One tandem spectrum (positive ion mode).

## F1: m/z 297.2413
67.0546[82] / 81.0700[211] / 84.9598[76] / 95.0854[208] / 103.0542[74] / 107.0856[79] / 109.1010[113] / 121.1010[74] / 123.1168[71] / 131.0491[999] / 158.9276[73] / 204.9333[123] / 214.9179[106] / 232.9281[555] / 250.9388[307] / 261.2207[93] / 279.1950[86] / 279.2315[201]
Tentative composition C18H33O3+. Retention time: 335 s.

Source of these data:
Sample origin: Mus musculus
Instrument: Q Exactive
Preparation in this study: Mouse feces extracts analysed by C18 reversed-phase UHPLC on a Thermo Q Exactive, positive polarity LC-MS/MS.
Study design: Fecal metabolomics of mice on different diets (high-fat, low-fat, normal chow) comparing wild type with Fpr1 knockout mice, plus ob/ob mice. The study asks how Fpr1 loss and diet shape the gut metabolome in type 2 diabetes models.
Medium: normal chow diet
Genotype: wild type
Material: feces
Data set: SEED - Fpr1
Repository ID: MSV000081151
